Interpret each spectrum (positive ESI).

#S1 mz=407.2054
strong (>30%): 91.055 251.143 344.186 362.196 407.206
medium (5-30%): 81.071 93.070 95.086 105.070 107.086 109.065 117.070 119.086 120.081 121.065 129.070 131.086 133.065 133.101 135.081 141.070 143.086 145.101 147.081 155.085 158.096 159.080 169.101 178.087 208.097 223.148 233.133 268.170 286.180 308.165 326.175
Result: Low-mass fragments fit 169.101 C13H13+, 158.096 C11H12N+, 155.085 C12H11+, 143.086 C11H11+, 141.070 C11H9+, 135.081 C9H11O+, 129.070 C10H9+, 121.065 C8H9O+, 120.081 C8H10N+, 119.086 C9H11+, 117.070 C9H9+, 109.065 C7H9O+, 107.086 C8H11+, 105.070 C8H9+, 95.086 C7H11+, 93.070 C7H9+, 91.055 C7H7+, 81.071 C6H9+. Elutes at 6.5 min.

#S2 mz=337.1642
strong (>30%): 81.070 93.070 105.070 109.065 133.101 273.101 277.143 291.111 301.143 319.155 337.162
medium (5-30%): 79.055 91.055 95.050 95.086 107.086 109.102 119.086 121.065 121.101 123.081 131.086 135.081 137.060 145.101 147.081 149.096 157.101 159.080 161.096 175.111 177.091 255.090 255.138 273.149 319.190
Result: Neutral losses: H2O to 319.155, 2 H2O to 301.143, C2H4O2 to 277.143, CH2O2 + H2O to 273.149. Low-mass fragments fit 157.101 C12H13+, 149.096 C10H13O+, 135.081 C9H11O+, 123.081 C8H11O+, 121.101 C9H13+, 121.065 C8H9O+, 119.086 C9H11+, 109.102 C8H13+, 109.065 C7H9O+, 107.086 C8H11+, 105.070 C8H9+, 95.086 C7H11+, 95.050 C6H7O+, 93.070 C7H9+, 91.055 C7H7+, 81.070 C6H9+. Elutes at 6.9 min.

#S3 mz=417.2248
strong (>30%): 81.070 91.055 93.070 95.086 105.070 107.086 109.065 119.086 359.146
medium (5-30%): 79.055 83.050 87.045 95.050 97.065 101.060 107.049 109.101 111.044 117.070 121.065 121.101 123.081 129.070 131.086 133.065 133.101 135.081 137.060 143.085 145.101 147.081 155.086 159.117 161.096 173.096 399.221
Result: Low-mass fragments fit 159.117 C12H15+, 155.086 C12H11+, 143.085 C11H11+, 137.060 C8H9O2+, 135.081 C9H11O+, 129.070 C10H9+, 123.081 C8H11O+, 121.101 C9H13+, 121.065 C8H9O+, 119.086 C9H11+, 117.070 C9H9+, 111.044 C6H7O2+, 109.101 C8H13+, 109.065 C7H9O+, 107.086 C8H11+, 107.049 C7H7O+, 105.070 C8H9+, 101.060 C5H9O2+, 97.065 C6H9O+, 95.086 C7H11+, 95.050 C6H7O+, 93.070 C7H9+, 91.055 C7H7+, 87.045 C4H7O2+, 83.050 C5H7O+, 81.070 C6H9+, 79.055 C6H7+. Elutes at 7.0 min.

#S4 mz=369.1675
strong (>30%): 369.167 [C20H26NaO5+ precursor]
medium (5-30%): 79.055 [C6H7+] 81.070 [C6H9+] 91.055 [C7H7+] 93.070 [C7H9+] 95.050 [C6H7O+] 95.086 [C7H11+] 105.070 [C8H9+] 107.050 [C7H7O+] 107.086 [C8H11+] 109.065 [C7H9O+] 109.101 [C8H13+] 117.070 [C9H9+] 119.086 [C9H11+] 121.065 [C8H9O+] 121.101 [C9H13+] 123.081 [C8H11O+] 129.070 [C10H9+] 131.086 133.065 [C9H9O+] 133.101 135.081 [C9H11O+] 143.085 [C11H11+] 145.101 147.080 [C10H11O+] 147.117 [C11H15+] 149.060 [C9H9O2+] 149.096 [C10H13O+] 151.112 [C10H15O+] 155.086 [C12H11+] 157.101 [C12H13+] 159.080 [C11H11O+] 161.096 [C11H13O+] 169.101 [C13H13+] 173.096 [C12H13O+] 351.160
Result: C20H26NaO5+; most likely C20H26O5 as [M+Na]+. No structure assigned. A better scan would help confirm this. Elutes at 9.0 min.

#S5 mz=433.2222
strong (>30%): 153.091 [C9H13O2+] 165.055 [C9H9O3+] 209.154 [C13H21O2+] 225.075 [C11H13O5+]
medium (5-30%): 79.055 [C6H7+] 81.070 [C6H9+] 91.055 [C7H7+] 93.070 [C7H9+] 95.050 [C6H7O+] 95.086 [C7H11+] 97.065 [C6H9O+] 105.070 [C8H9+] 107.086 [C8H11+] 109.065 [C7H9O+] 109.101 [C8H13+] 111.081 [C7H11O+] 117.070 [C9H9+] 119.086 [C9H11+] 121.102 [C9H13+] 123.044 [C7H7O2+] 123.080 [C8H11O+] 131.086 133.101 135.080 [C9H11O+] 137.060 [C8H9O2+] 145.101 147.044 [C9H7O2+] 157.101 [C12H13+] 173.133 [C13H17+] 191.143 [C13H19O+] 193.050 [C10H9O4+] 207.065 [C11H11O4+] 211.060 [C10H11O5+] 215.143 [C15H19O+] 397.199 433.218 [C24H33O7+ precursor]
Result: Best ion formula, uncertain: C24H33O7+. Elutes at 9.4 min.
Ranked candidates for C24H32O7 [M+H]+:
- Melleolide B, COc1cc(C)c(C(=O)OC2CC3(C)C4C(C=C(CO)C23O)CC(C)(C)C4O)c(O)c1 (0.09)
- Melleolide G, COc1cc(C)c(C(=O)OC2CC3(C)C4CC(C)(CO)CC4C=C(CO)C23O)c(O)c1 (0.03)
- other (0.88)

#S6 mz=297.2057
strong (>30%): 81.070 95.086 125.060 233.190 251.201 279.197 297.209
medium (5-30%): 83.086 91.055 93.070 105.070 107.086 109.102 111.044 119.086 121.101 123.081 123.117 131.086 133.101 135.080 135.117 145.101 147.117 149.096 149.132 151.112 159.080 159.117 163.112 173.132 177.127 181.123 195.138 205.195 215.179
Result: Neutral losses: CH2O2 to 251.201, CH2O2 + H2O to 233.190. Low-mass fragments fit 163.112 C11H15O+, 151.112 C10H15O+, 149.132 C11H17+, 149.096 C10H13O+, 147.117 C11H15+, 135.117 C10H15+, 135.080 C9H11O+, 125.060 C7H9O2+, 123.117 C9H15+, 123.081 C8H11O+, 121.101 C9H13+, 119.086 C9H11+, 111.044 C6H7O2+, 109.102 C8H13+, 107.086 C8H11+, 105.070 C8H9+, 95.086 C7H11+, 93.070 C7H9+, 91.055 C7H7+, 83.086 C6H11+, 81.070 C6H9+. Elutes at 9.7 min.

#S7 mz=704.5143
strong (>30%): 89.060 [C4H9O2+] 133.086
medium (5-30%): 85.102 [C6H13+] 87.045 [C4H7O2+] 107.086 [C8H11+] 117.092 [C6H13O2+] 177.112 [C8H17O4+] 184.074 221.138 [C10H21O5+]
weak (<5%): 81.071 [C6H9+] 91.055 93.071 95.086 104.108 105.070 [C8H9+] 109.102 131.071 [C6H11O3+] 131.086 135.081 149.096
Result: C34H74NO13+; most likely C34H70O13 as [M+NH4]+. No structure assigned. Class: Organooxygen compounds. Elutes at 10.2 min.
Ranked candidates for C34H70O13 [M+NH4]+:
- CCCCCCCCCCOCCOCCOCCOCCOCCOCCOCCOCCOCCOCCOCCOCCO (0.41)
- CCCCCCCCCCC(O)COCCOCCOCCOCCOCCOCCOCCOCCOCCOCCOCCO (0.04)
- other (0.55)

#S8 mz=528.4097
strong (>30%): 89.060 [C4H9O2+] 133.086
medium (5-30%): 85.102 [C6H13+] 87.045 [C4H7O2+] 177.112 [C8H17O4+] 371.227 [C16H35O9+] 511.384 [C26H55O9+ (NH3 lost)]
weak (<5%): 221.138 283.175 [C12H27O7+]
Result: [M+NH4]+ of C26H54O9; a weak lead is CCCCCCCCCCOCCOCCOCCOCCOCCOCCOCCOCCO or something close to it. Elutes at 10.2 min.
Ranked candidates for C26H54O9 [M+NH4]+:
- CCCCCCCCCCOCCOCCOCCOCCOCCOCCOCCOCCO (0.69)
- other (0.31)

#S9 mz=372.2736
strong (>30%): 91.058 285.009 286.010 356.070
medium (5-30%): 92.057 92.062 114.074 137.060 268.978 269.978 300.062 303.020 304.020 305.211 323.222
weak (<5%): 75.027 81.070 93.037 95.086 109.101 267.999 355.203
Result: Composition C20H38NO5+; not identified further. A better scan would help confirm this. Much of the strong signal is not assigned to this ion. Elutes at 10.4 min.

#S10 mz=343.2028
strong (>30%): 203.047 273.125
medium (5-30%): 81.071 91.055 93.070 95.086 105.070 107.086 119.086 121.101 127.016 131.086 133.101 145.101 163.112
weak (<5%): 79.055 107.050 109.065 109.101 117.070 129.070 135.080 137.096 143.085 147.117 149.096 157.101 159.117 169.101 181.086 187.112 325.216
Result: Low-mass fragments fit 163.112 C11H15O+, 121.101 C9H13+, 119.086 C9H11+, 107.086 C8H11+, 105.070 C8H9+, 95.086 C7H11+, 93.070 C7H9+, 91.055 C7H7+, 81.071 C6H9+. Tentative formulas, best first: C18H32O4P+ 0.23. Elutes at 10.8 min.

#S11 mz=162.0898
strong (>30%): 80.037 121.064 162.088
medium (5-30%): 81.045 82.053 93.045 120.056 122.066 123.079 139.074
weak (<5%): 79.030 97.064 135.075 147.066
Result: Low-mass fragments fit 120.056 C6H6N3+, 93.045 C5H5N2+. Elutes at 11.8 min.

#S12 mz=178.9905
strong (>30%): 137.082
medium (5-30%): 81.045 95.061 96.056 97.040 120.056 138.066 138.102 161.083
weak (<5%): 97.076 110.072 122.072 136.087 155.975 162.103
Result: Not annotated. Elutes at 12.1 min.

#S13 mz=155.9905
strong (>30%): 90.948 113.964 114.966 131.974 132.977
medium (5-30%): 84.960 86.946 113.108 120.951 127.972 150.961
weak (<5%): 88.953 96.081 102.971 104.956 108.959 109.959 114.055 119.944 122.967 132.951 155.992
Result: Reads as inorganic or metal-containing ion. Elutes at 13.1 min.

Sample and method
Source given for the study: environmental samples
Acquired on: Q Exactive
Preparation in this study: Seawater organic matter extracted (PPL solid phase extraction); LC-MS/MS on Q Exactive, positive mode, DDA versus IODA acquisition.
Method: IODA acquisition, positive mode
Material: seawater dissolved organic matter
Data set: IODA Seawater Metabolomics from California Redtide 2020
